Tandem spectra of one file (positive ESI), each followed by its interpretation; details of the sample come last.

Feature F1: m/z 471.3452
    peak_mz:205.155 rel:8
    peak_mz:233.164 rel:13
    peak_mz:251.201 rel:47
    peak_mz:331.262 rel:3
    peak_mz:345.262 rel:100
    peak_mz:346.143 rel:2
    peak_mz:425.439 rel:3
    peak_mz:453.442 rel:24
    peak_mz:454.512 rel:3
The ion is C30H47O4+. This scan alone may not settle the call. Much of the strong signal is not assigned to this ion. Observed at 31.0 min.

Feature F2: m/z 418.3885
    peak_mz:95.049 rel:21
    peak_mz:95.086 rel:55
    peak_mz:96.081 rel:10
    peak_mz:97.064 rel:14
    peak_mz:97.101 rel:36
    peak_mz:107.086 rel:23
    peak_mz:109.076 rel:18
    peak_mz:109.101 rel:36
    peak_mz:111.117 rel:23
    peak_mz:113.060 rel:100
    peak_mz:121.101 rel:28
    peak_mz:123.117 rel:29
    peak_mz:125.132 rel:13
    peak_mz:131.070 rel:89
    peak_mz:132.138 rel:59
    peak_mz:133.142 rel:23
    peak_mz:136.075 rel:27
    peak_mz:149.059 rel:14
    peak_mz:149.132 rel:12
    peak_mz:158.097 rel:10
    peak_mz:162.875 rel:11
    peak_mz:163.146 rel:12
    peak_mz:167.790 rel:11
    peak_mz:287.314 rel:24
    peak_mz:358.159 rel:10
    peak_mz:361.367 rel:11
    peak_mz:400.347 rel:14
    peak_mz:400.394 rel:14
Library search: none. Candidate ion formulas, none certain: C24H52NO4+, score 0.38. Low-mass fragments fit 158.097 C11H12N+, 132.138 C7H18NO+, 125.132 C9H17+, 121.101 C9H13+, 111.117 C8H15+, 109.101 C8H13+, 109.076 C6H9N2+, 107.086 C8H11+, 97.101 C7H13+, 96.081 C6H10N+, 95.086 C7H11+. Observed at 31.2 min.

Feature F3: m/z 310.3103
    peak_mz:114.059 rel:2
    peak_mz:149.157 rel:3
    peak_mz:156.118 rel:2
    peak_mz:163.134 rel:3
    peak_mz:170.198 rel:2
    peak_mz:177.171 rel:3
    peak_mz:184.168 rel:3
    peak_mz:191.175 rel:2
    peak_mz:198.248 rel:3
    peak_mz:212.177 rel:4
    peak_mz:226.229 rel:4
    peak_mz:240.239 rel:5
    peak_mz:254.225 rel:4
    peak_mz:275.313 rel:52
    peak_mz:292.279 rel:5
    peak_mz:293.286 rel:100 annotation:C20H37O+
    peak_mz:294.277 rel:3
    peak_mz:310.311 rel:16 annotation:C20H40NO+ precursor
Best ion formula, uncertain: C20H40NO+. Confidence 0.77. Observed at 31.4 min.

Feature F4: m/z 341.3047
    peak_mz:93.070 rel:1 annotation:C7H9+
    peak_mz:95.086 rel:32 annotation:C7H11+
    peak_mz:97.101 rel:14 annotation:C7H13+
    peak_mz:103.075 rel:5 annotation:C5H11O2+
    peak_mz:109.101 rel:22 annotation:C8H13+
    peak_mz:111.117 rel:7 annotation:C8H15+
    peak_mz:117.091 rel:2 annotation:C6H13O2+
    peak_mz:121.101 rel:1 annotation:C9H13+
    peak_mz:123.117 rel:10 annotation:C9H15+
    peak_mz:125.096 rel:1 annotation:C8H13O+
    peak_mz:125.132 rel:1 annotation:C9H17+
    peak_mz:135.080 rel:3 annotation:C9H11O+
    peak_mz:135.117 rel:2 annotation:C10H15+
    peak_mz:137.132 rel:4 annotation:C10H17+
    peak_mz:158.995 rel:1
    peak_mz:170.995 rel:2
    peak_mz:173.011 rel:2
    peak_mz:174.990 rel:2
    peak_mz:185.011 rel:2
    peak_mz:187.169 rel:2 annotation:C11H23O2+
    peak_mz:189.005 rel:2
    peak_mz:249.257 rel:1 annotation:C18H33+
    peak_mz:267.268 rel:3 annotation:C18H35O+
    peak_mz:282.315 rel:2
    peak_mz:283.319 rel:5
    peak_mz:285.279 rel:16 annotation:C18H37O2+
    peak_mz:324.987 rel:3
    peak_mz:341.305 rel:100 annotation:C21H41O3+ precursor
Likely formula C21H40O3 ([M+H]+, ion C21H41O3+). Confidence 0.70. Observed at 31.6 min.

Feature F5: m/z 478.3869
    peak_mz:95.085 rel:43 annotation:C7H11+
    peak_mz:97.101 rel:27 annotation:C7H13+
    peak_mz:99.044 rel:22 annotation:C5H7O2+
    peak_mz:102.128 rel:29 annotation:C6H16N+
    peak_mz:103.118 rel:28
    peak_mz:106.887 rel:28
    peak_mz:109.101 rel:77 annotation:C8H13+
    peak_mz:111.117 rel:45 annotation:C8H15+
    peak_mz:121.101 rel:32 annotation:C9H13+
    peak_mz:123.117 rel:62 annotation:C9H15+
    peak_mz:125.133 rel:22 annotation:C9H17+
    peak_mz:127.112 rel:32 annotation:C8H15O+
    peak_mz:135.117 rel:36 annotation:C10H15+
    peak_mz:137.133 rel:42 annotation:C10H17+
    peak_mz:151.147 rel:32 annotation:C11H19+
    peak_mz:183.115 rel:28
    peak_mz:311.297 rel:43 annotation:C20H39O2+
    peak_mz:419.850 rel:100
    peak_mz:444.456 rel:23
    peak_mz:460.379 rel:38 annotation:C29H50NO3+
    peak_mz:461.201 rel:25
The ion is C29H52NO4+. This scan alone may not settle the call. Confidence 0.95. Observed at 32.1 min.

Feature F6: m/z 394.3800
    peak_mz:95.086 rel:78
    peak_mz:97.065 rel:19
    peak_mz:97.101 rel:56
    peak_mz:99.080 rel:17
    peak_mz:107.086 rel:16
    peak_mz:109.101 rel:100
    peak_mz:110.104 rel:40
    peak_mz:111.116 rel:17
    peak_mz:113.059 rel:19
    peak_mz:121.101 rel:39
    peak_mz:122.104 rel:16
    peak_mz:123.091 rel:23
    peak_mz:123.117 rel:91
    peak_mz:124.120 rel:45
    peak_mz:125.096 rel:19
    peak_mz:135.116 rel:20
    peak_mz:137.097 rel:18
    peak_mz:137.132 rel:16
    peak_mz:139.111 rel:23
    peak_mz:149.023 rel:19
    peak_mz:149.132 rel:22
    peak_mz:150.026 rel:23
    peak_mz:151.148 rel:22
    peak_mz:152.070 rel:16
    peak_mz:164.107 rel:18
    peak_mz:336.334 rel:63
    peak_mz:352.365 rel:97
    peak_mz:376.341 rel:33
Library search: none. Formula: undetermined. Low-mass fragments fit 151.148 C11H19+, 137.132 C10H17+, 123.117 C9H15+, 121.101 C9H13+, 111.116 C8H15+, 107.086 C8H11+, 97.101 C7H13+, 95.086 C7H11+. Observed at 32.1 min.

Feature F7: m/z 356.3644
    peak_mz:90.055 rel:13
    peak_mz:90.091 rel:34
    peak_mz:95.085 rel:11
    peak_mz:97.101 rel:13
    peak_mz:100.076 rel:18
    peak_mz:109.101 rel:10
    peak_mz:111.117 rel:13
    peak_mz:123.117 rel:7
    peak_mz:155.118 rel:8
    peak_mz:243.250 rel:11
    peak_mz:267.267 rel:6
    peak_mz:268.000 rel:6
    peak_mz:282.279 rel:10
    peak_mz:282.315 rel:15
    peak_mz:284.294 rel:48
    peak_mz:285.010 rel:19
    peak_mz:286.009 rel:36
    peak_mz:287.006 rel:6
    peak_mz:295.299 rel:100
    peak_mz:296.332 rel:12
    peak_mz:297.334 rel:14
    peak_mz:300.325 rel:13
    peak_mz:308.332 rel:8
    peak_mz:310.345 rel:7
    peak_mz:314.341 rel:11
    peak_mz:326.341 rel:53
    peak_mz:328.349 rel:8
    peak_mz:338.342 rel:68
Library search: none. Formula: undetermined. Low-mass fragments fit 123.117 C9H15+, 111.117 C8H15+, 109.101 C8H13+, 97.101 C7H13+, 95.085 C7H11+, 90.091 C4H12NO+, 90.055 C3H8NO2+. Observed at 32.2 min.

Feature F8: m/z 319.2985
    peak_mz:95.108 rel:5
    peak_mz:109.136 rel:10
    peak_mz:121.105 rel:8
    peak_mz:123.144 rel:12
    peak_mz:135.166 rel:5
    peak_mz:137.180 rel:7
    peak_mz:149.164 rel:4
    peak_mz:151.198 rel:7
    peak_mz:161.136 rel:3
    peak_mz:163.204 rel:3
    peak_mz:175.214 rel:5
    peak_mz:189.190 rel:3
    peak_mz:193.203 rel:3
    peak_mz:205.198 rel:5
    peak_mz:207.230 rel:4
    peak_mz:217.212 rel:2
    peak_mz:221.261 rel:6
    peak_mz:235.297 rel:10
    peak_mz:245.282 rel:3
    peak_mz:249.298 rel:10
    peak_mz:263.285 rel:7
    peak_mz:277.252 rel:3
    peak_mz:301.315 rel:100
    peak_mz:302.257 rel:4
The ion is C22H39O+. This scan alone may not settle the call. Much of the strong signal is not assigned to this ion. Observed at 32.3 min.

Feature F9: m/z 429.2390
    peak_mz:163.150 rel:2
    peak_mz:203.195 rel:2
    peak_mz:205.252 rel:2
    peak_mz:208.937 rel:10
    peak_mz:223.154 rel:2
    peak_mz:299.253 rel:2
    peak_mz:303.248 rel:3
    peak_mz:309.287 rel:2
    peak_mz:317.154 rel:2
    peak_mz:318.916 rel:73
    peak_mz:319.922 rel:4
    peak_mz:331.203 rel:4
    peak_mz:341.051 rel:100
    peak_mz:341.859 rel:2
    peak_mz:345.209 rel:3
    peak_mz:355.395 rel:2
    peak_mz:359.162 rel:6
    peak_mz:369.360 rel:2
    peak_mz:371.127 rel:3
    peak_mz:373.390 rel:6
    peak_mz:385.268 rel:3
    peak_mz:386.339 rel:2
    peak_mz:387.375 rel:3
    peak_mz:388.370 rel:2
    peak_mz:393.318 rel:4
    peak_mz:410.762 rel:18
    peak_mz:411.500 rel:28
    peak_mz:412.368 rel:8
Best ion formula, uncertain: C24H38KO4+. Another ion of the same compound would help confirm this. Much of the strong signal is not assigned to this ion. Observed at 32.4 min.

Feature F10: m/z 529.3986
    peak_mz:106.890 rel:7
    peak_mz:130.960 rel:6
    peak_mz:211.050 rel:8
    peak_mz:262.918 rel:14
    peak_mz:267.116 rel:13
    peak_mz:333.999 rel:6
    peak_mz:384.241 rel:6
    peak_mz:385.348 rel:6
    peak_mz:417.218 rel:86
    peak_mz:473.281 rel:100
Best ion formula, uncertain: C32H53N2O4+. This scan alone may not settle the call. Much of the strong signal is not assigned to this ion. Observed at 32.5 min.

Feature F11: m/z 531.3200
    peak_mz:213.031 rel:3
    peak_mz:269.094 rel:4
    peak_mz:292.202 rel:5
    peak_mz:363.166 rel:14
    peak_mz:419.198 rel:100 annotation:C23H32O5P+
    peak_mz:475.260 rel:70 annotation:C27H40O5P+
    peak_mz:512.420 rel:2
    peak_mz:531.323 rel:12 annotation:C31H48O5P+ precursor
Best ion formula, uncertain: C31H48O5P+. Confidence 0.62. Observed at 32.6 min.

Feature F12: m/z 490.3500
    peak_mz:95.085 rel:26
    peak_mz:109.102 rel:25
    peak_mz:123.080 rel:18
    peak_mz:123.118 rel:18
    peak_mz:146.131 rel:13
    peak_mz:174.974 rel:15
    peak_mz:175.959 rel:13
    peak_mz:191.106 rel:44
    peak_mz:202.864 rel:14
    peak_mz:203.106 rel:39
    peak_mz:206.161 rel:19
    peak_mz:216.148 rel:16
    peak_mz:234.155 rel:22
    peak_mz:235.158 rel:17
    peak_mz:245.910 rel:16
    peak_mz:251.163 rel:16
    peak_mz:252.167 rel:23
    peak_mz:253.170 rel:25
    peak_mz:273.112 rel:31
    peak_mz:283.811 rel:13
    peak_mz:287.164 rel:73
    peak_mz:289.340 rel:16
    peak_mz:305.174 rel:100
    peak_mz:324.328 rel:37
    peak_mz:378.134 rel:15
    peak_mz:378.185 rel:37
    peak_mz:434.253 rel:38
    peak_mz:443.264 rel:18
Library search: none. Formula: undetermined. Low-mass fragments fit 123.118 C9H15+, 109.102 C8H13+, 95.085 C7H11+. Observed at 32.8 min.

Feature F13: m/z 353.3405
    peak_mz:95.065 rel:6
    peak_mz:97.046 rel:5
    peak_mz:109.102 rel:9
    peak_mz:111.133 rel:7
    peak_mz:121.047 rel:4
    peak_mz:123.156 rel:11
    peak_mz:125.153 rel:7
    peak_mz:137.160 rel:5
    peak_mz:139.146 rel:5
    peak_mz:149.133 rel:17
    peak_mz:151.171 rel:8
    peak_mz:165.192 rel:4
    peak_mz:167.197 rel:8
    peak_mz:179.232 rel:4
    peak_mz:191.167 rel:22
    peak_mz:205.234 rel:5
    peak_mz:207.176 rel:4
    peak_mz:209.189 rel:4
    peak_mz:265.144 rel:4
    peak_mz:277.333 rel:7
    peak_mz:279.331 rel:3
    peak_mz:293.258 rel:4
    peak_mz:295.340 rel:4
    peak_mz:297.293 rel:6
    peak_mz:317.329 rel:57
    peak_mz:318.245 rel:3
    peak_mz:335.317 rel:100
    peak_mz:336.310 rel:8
The ion is C23H45O2+. This scan alone may not settle the call. Much of the strong signal is not assigned to this ion. Observed at 32.8 min.

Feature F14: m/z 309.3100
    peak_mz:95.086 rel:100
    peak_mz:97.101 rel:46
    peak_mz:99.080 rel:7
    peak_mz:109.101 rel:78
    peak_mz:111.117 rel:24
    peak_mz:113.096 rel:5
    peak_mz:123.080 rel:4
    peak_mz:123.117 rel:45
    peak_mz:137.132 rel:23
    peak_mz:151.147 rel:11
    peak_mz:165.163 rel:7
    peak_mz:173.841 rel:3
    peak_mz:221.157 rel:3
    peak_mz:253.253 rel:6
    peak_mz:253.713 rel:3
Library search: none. Formula: undetermined. Low-mass fragments fit 109.101 C8H13+, 97.101 C7H13+, 95.086 C7H11+. Observed at 32.9 min.

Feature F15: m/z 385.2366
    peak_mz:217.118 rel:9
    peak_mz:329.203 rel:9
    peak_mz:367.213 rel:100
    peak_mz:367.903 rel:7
The ion is C24H33O4+. This scan alone may not settle the call. Much of the strong signal is not assigned to this ion. Observed at 33.0 min.

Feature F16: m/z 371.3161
    peak_mz:95.086 rel:69 annotation:C7H11+
    peak_mz:96.089 rel:28
    peak_mz:97.101 rel:100 annotation:C7H13+
    peak_mz:98.105 rel:33
    peak_mz:109.101 rel:64 annotation:C8H13+
    peak_mz:110.105 rel:31
    peak_mz:111.117 rel:54 annotation:C8H15+
    peak_mz:112.120 rel:22
    peak_mz:113.096 rel:16 annotation:C7H13O+
    peak_mz:121.101 rel:14 annotation:C9H13+
    peak_mz:123.117 rel:45 annotation:C9H15+
    peak_mz:124.120 rel:16
    peak_mz:125.132 rel:11 annotation:C9H17+
    peak_mz:127.112 rel:14 annotation:C8H15O+
    peak_mz:135.117 rel:10 annotation:C10H15+
    peak_mz:137.132 rel:14 annotation:C10H17+
    peak_mz:149.059 rel:21
    peak_mz:203.107 rel:11
    peak_mz:203.144 rel:14 annotation:C14H19O+
    peak_mz:231.138 rel:16
    peak_mz:306.322 rel:26
    peak_mz:315.194 rel:17
    peak_mz:324.335 rel:15
    peak_mz:325.330 rel:20
    peak_mz:329.324 rel:31
    peak_mz:335.314 rel:47
    peak_mz:341.360 rel:34
    peak_mz:353.324 rel:54
[M+H]+ of C22H42O4; best candidate, uncertain: Di(2-ethylhexyl) adipate, CCCCC(CC)COC(=O)CCCCC(=O)OCC(CC)CCCC. Likely class: Fatty Acyls. This scan alone may not settle the call. Confidence 0.63. Observed at 33.2 min.
Chance of each structure for C22H42O4 [M+H]+: 63% Di(2-ethylhexyl) adipate, CCCCC(CC)COC(=O)CCCCC(=O)OCC(CC)CCCC | 9% Dioctyl adipate, CCCCCCCCOC(=O)CCCCC(=O)OCCCCCCCC | 28% not listed

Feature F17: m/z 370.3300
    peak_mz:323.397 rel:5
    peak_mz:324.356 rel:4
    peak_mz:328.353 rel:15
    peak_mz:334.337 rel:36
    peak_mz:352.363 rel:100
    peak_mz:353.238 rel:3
The ion is C22H44NO3+. This scan alone may not settle the call. Much of the strong signal is not assigned to this ion. Observed at 33.4 min.

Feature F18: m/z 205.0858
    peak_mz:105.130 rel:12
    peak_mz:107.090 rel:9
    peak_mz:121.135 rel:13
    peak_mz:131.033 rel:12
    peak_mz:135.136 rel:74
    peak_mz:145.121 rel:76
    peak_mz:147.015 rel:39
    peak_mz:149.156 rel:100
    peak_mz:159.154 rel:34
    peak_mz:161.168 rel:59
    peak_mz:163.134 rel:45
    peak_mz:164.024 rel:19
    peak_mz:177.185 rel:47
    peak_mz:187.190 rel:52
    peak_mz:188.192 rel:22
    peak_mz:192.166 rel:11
The ion is C12H13O3+. This scan alone may not settle the call. Much of the strong signal is not assigned to this ion. Observed at 33.5 min.

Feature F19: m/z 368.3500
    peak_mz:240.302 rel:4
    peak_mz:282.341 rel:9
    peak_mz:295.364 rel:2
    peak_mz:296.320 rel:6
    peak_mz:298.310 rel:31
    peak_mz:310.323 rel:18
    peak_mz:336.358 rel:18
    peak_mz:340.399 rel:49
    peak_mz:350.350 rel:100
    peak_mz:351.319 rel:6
Best ion formula, uncertain: C23H46NO2+. This scan alone may not settle the call. Much of the strong signal is not assigned to this ion. Observed at 33.6 min.

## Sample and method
Organism or sample type: Homo sapiens
Acquired on: LTQ Orbitrap Velos
Study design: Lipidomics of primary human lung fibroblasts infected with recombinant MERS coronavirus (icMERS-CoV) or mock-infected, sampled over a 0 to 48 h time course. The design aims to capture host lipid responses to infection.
Material: primary lung fibroblasts
Treatment: icMERS-CoV infection
Time: 12 h
Method: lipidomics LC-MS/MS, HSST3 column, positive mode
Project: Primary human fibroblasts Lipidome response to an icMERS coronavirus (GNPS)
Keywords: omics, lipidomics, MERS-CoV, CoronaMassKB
